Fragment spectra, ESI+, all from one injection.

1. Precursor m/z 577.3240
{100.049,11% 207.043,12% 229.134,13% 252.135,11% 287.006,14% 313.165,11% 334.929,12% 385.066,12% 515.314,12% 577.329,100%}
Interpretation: Tentative composition C26H50NaO12+. Another ion of the same compound would help confirm this. RT = 4.3 min

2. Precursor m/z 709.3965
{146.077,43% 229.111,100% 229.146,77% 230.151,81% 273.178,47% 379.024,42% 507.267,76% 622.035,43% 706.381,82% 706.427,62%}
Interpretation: Tentative composition C32H62NaO15+. Another ion of the same compound would help confirm this. RT = 4.4 min

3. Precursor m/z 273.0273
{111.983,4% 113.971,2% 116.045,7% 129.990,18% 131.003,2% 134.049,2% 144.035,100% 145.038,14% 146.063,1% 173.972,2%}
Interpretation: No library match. Ranked ion formulas (unconfirmed): C10H10ClN2O5+ (score 0.10, explains 64%). RT = 4.2 min

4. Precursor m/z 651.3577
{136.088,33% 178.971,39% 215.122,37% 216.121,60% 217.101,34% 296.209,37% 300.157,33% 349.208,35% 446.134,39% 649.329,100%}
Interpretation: Tentative composition C29H56NaO14+. Another ion of the same compound would help confirm this. RT = 4.2 min

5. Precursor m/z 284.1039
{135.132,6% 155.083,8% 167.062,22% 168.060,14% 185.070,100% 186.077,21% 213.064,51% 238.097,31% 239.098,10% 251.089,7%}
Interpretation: Likely formula C15H13N3O3 ([M+H]+, ion C15H14N3O3+). RT = 4.5 min.
Peak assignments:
  238.097: C14H12N3O+ (CH2O2 lost)
  213.064: C12H9N2O2+ (C3H5NO lost)
  185.070: C11H9N2O+ (C4H5NO2 lost)

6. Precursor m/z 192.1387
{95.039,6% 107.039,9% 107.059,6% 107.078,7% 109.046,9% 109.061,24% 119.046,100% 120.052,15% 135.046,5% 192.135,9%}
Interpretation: The ion is C12H18NO+. This scan alone may not settle the call. Much of the strong signal is not assigned to this ion. RT = 4.4 min

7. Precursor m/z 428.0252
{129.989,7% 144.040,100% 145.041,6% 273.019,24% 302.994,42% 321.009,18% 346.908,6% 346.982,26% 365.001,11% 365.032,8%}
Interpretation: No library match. Ranked ion formulas (unconfirmed): C11H16N3O11P2+ (score 0.13, explains 90%). RT = 4.2 min

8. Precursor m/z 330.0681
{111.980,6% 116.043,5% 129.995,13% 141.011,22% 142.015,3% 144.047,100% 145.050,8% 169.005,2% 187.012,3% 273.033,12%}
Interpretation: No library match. Ranked ion formulas (unconfirmed): C13H11F3N3O4+ (score 0.18, explains 91%). RT = 4.1 min

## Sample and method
Sample origin: Actinomycetes
Project: T ISH SEVEN STRAIN MODELLING
Accession: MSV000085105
